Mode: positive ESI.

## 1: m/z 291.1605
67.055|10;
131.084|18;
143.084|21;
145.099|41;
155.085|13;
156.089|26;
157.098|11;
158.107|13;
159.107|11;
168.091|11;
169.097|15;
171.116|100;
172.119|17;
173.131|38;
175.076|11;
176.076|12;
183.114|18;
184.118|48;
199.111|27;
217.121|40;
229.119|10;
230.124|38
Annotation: Small ions: 155.085 C12H11+, 67.055 C5H7+. Observed at 24.7 min.

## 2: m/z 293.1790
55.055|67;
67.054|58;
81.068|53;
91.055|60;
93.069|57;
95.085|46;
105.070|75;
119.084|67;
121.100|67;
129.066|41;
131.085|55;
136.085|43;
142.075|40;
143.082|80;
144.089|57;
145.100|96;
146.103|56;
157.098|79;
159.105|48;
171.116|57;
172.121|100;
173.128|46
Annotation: Small ions: 171.116 C13H15+, 105.070 C8H9+, 91.055 C7H7+, 67.054 C5H7+, 55.055 C4H7+. Commonly read as 91.055 (benzyl or tropylium), though other structures fit. Observed at 24.7 min.

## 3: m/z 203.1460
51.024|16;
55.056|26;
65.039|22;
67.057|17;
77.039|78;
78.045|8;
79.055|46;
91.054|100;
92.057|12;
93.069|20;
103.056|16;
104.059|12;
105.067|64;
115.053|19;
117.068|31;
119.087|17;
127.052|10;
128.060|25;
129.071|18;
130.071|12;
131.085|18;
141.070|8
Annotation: No annotation. Observed at 25.7 min.

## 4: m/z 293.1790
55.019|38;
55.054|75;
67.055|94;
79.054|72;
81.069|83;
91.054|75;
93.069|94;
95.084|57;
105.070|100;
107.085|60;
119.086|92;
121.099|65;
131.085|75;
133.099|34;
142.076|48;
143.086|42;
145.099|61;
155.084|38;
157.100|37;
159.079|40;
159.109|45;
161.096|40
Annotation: Small ions: 119.086 C9H11+, 107.085 C8H11+, 105.070 C8H9+, 91.054 C7H7+, 79.054 C6H7+, 67.055 C5H7+, 55.054 C4H7+, 55.019 C3H3O+. Commonly read as 91.054 (benzyl or tropylium), though other structures fit. Formula candidates: C14H29O4S+ 0.20. Observed at 24.6 min.

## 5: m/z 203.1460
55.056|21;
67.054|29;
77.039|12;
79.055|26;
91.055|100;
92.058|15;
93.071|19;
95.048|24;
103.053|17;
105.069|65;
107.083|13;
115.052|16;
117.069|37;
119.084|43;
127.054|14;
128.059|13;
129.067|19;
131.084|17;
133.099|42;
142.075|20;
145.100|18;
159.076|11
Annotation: Small ions: 93.071 C7H9+. Observed at 25.5 min.

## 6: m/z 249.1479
53.039|13 (C4H5+);
55.055|35 (C4H7+);
67.055|33 (C5H7+);
77.039|45 (C6H5+);
79.054|78 (C6H7+);
81.069|35 (C6H9+);
91.054|100 (C7H7+);
92.058|11;
93.070|33 (C7H9+);
95.085|19 (C7H11+);
103.054|13 (C8H7+);
105.069|70 (C8H9+);
107.048|19 (C7H7O+);
107.084|31 (C8H11+);
115.055|14 (C9H7+);
117.069|14 (C9H9+);
119.084|33 (C9H11+);
128.061|18;
129.069|17;
131.082|16;
142.076|20;
143.081|22
Annotation: Best ion formula, uncertain: C15H21O3+. This scan alone may not settle the call. Estimated probability 0.89. Observed at 25.8 min.

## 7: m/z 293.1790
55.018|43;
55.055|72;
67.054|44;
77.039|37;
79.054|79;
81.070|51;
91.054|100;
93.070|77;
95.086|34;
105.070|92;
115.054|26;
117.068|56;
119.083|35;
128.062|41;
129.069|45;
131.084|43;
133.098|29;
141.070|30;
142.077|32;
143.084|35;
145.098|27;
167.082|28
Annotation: Small ions: 115.054 C9H7+, 105.070 C8H9+, 95.086 C7H11+, 93.070 C7H9+, 81.070 C6H9+, 77.039 C6H5+, 67.054 C5H7+, 55.055 C4H7+, 55.018 C3H3O+. Observed at 24.6 min.

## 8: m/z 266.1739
69.070|16 (C5H9+);
93.069|4 (C7H9+);
95.085|4 (C7H11+);
105.070|10 (C8H9+);
107.085|12 (C8H11+);
135.043|14 (C8H7O2+);
135.078|28 (C9H11O+);
145.100|4;
149.059|16 (C9H9O2+);
157.100|5 (C12H13+);
159.116|7 (C12H15+);
161.059|13;
161.129|9;
163.074|86 (C10H11O2+);
164.078|10;
175.075|16;
185.130|12 (C14H17+ loss of CH7NO3);
189.093|14;
203.141|12 (C14H19O+ loss of CH5NO2);
213.127|11 (C15H17O+ loss of 2 H2O + NH3);
231.136|100 (C15H19O2+ loss of H2O + NH3);
232.139|15
Annotation: [M+NH4]+ of C15H20O3; a weak lead is Atractylenolide III, C=C1CCCC2(C)CC3(O)OC(=O)C(C)=C3CC12 or something close to it. Estimated probability 0.58. Observed at 25.5 min.
Structure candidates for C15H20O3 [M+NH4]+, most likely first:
  0.33 Atractylenolide III, C=C1CCCC2(C)CC3(O)OC(=O)C(C)=C3CC12
  0.05 CC1=C2CC3C(C)(O)CCCC3(C)C=C2OC1=O
  0.62 not listed

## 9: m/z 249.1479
79.055|11 (C6H7+);
91.055|13 (C7H7+);
93.069|4 (C7H9+);
105.070|7 (C8H9+);
107.085|54 (C8H11+);
108.088|3;
117.069|6 (C9H9+);
119.084|4;
121.065|7 (C8H9O+);
121.094|3;
133.099|3;
135.080|100 (C9H11O+);
135.181|3;
136.083|8;
149.060|16 (C9H9O2+);
161.058|4;
161.090|4;
163.074|76 (C10H11O2+ loss of C5H10O);
163.184|3;
164.078|8;
175.077|3;
185.131|3
Annotation: Ion C15H21O3+, likely [M+H]+ of C15H20O3; structure open. Estimated probability 0.81. Observed at 25.4 min.

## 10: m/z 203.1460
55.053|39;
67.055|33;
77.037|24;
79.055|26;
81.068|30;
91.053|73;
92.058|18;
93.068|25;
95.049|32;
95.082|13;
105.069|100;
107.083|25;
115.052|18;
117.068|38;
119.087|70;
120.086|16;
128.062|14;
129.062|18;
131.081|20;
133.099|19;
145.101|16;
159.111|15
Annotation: Small ions: 55.053 C4H7+. Observed at 25.7 min.

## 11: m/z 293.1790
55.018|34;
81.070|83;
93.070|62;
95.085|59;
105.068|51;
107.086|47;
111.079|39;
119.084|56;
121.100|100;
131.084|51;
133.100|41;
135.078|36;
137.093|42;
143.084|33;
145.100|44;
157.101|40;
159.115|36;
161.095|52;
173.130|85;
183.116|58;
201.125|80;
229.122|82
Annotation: Small ions: 157.101 C12H13+, 107.086 C8H11+, 95.085 C7H11+, 93.070 C7H9+, 81.070 C6H9+, 55.018 C3H3O+. Observed at 24.6 min.

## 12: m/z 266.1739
69.071|13 (C5H9+);
81.070|4 (C6H9+);
95.084|3;
105.070|8 (C8H9+);
107.085|6 (C8H11+);
135.044|14 (C8H7O2+);
135.075|8;
145.102|4;
149.059|13 (C9H9O2+);
157.100|6 (C12H13+);
159.116|7 (C12H15+);
161.060|13;
161.130|8;
163.074|51 (C10H11O2+);
164.076|4;
175.075|16;
185.131|12 (C14H17+ loss of CH7NO3);
189.093|15;
203.141|13 (C14H19O+ loss of CH5NO2);
213.127|10 (C15H17O+ loss of 2 H2O + NH3);
231.137|100 (C15H19O2+ loss of H2O + NH3);
232.140|17
Annotation: [M+NH4]+ of C15H20O3; a weak lead is Atractylenolide III, C=C1CCCC2(C)CC3(O)OC(=O)C(C)=C3CC12 or something close to it. Estimated probability 0.58. Observed at 25.6 min.
Structure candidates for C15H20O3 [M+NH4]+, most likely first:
  0.33 Atractylenolide III, C=C1CCCC2(C)CC3(O)OC(=O)C(C)=C3CC12
  0.05 CC1=C2CC3C(C)(O)CCCC3(C)C=C2OC1=O
  0.62 not listed

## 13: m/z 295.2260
55.019|29 (C3H3O+);
55.055|100 (C4H7+);
67.055|82 (C5H7+);
69.035|17;
69.071|20 (C5H9+);
71.049|16 (C4H7O+);
77.039|24 (C6H5+);
79.054|65 (C6H7+);
81.070|68 (C6H9+);
83.048|13 (C5H7O+);
91.053|45 (C7H7+);
93.069|38 (C7H9+);
95.047|12;
95.086|43 (C7H11+);
105.070|52 (C8H9+);
107.084|21 (C8H11+);
109.061|12;
117.068|12 (C9H9+);
119.084|28 (C9H11+);
131.084|13;
137.059|20 (C8H9O2+);
145.101|16
Annotation: Ion C18H31O3+, likely [M+H]+ of C18H30O3; structure open. Estimated probability 0.71. Observed at 25.3 min.

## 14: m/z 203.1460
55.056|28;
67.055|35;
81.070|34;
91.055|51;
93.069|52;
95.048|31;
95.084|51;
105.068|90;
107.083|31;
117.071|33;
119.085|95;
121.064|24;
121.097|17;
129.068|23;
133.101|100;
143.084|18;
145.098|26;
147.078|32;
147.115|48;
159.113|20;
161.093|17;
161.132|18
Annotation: Unassigned. Observed at 25.7 min.

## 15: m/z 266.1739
69.070|55 (C5H9+);
79.054|30 (C6H7+);
91.054|29 (C7H7+);
93.069|41 (C7H9+);
95.085|27 (C7H11+);
105.070|70 (C8H9+);
107.049|32 (C7H7O+);
107.085|48 (C8H11+);
119.085|26 (C9H11+);
121.064|23 (C8H9O+);
133.098|22;
135.043|47 (C8H7O2+);
135.075|33;
149.059|37 (C9H9O2+);
157.100|29 (C12H13+);
161.058|50;
161.088|24;
163.074|100 (C10H11O2+);
175.075|48;
185.131|29 (C14H17+ loss of CH7NO3);
189.092|43;
231.136|25 (C15H19O2+ loss of H2O + NH3)
Annotation: [M+NH4]+ of C15H20O3; a weak lead is Atractylenolide III, C=C1CCCC2(C)CC3(O)OC(=O)C(C)=C3CC12 or something close to it. Estimated probability 0.59. Observed at 25.6 min.
Structure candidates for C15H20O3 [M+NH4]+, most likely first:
  0.33 Atractylenolide III, C=C1CCCC2(C)CC3(O)OC(=O)C(C)=C3CC12
  0.05 CC1=C2CC3C(C)(O)CCCC3(C)C=C2OC1=O
  0.62 not listed

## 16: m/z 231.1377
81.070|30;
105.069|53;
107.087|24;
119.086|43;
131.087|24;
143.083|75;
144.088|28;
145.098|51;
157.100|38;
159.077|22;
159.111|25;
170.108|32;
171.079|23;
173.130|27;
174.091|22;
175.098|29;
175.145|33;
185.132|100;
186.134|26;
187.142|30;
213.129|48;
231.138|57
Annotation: Ion formula C15H19O2+; adduct and structure open. Observed at 24.9 min.

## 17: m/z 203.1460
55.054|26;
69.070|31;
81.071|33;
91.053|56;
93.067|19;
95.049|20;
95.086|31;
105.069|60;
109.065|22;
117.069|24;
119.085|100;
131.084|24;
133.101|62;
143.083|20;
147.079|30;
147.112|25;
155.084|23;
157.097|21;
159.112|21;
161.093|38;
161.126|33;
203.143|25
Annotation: Small ions: 69.070 C5H9+, 55.054 C4H7+. Observed at 25.5 min.

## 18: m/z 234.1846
77.037|12 (C6H5+);
79.055|11 (C6H7+);
91.053|19 (C7H7+);
105.070|17 (C8H9+);
107.080|8;
117.061|12;
128.060|10;
131.074|45;
132.080|46 (C9H10N+);
133.091|8;
134.094|22 (C9H12N+);
144.079|100;
145.087|67;
146.094|75 (C10H12N+ loss of C5H12O);
147.100|8;
158.095|39;
159.104|10;
160.111|96 (C11H14N+ loss of C4H10O);
161.115|15;
172.111|9 (C12H14N+ loss of C3H10O);
174.127|14 (C12H16N+ loss of C3H8O);
186.127|15 (C13H16N+ loss of C2H8O)
Annotation: Ion C15H24NO+, likely [M+H]+ of C15H23NO; structure open. Estimated probability 0.83. Observed at 25.2 min.
Structure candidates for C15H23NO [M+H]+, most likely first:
  0.10 Cananodine, Cc1ccc2c(n1)CC(C(C)(C)O)CCC2C
  0.06 Rotundine B, Cc1nccc2c1CC(CCC(C)O)C2(C)C
  0.04 2-(2,2,4,7-tetramethyl-3,4-dihydroquinolin-1-yl)ethanol, Cc1ccc2c(c1)N(CCO)C(C)(C)CC2C
  0.80 not listed

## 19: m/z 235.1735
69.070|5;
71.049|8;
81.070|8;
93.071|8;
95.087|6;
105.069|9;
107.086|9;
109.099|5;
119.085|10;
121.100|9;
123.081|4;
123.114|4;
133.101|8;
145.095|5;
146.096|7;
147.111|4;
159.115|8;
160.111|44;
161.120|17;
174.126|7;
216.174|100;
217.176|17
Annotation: Unassigned. Observed at 25.3 min.

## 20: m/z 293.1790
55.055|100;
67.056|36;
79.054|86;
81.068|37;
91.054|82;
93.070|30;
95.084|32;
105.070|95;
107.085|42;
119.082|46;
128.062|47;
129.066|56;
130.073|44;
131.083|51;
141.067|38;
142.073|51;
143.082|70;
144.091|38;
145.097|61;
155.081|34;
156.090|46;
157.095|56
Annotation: Small ions: 105.070 C8H9+, 93.070 C7H9+, 91.054 C7H7+, 55.055 C4H7+. Commonly read as 91.054 (benzyl or tropylium), though other structures fit. Observed at 24.7 min.

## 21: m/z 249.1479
69.070|41 (C5H9+);
81.070|13 (C6H9+);
93.070|17 (C7H9+);
95.085|15 (C7H11+);
105.069|37 (C8H9+);
107.085|22 (C8H11+);
119.084|14 (C9H11+);
135.043|42 (C8H7O2+);
135.076|18;
145.100|12;
149.059|33 (C9H9O2+);
157.099|19 (C12H13+ loss of C3H8O3);
159.115|18 (C12H15+ loss of C3H6O3);
161.061|44;
161.129|19;
163.074|100 (C10H11O2+ loss of C5H10O);
175.075|40 (C11H11O2+ loss of C4H10O);
185.131|32 (C14H17+ loss of CH2O2 + H2O);
189.092|42;
203.142|18 (C14H19O+ loss of CH2O2);
213.126|22 (C15H17O+ loss of 2 H2O);
231.137|59 (C15H19O2+ loss of H2O)
Annotation: Ion C15H21O3+, likely [M+H]+ of C15H20O3; structure open. Estimated probability 0.76. Observed at 25.6 min.

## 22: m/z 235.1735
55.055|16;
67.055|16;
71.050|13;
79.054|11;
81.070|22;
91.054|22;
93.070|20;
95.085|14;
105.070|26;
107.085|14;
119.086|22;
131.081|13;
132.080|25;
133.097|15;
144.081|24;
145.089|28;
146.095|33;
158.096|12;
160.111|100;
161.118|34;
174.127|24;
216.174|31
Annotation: No annotation. Observed at 25.3 min.

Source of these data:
Organism: Sarcandra hainanensis
Acquired on: 6520B Q-TOF LC/MS
This injection: material: plant extract
Study: UPLC-MS/MS data of Sarcandra hainanensis extract
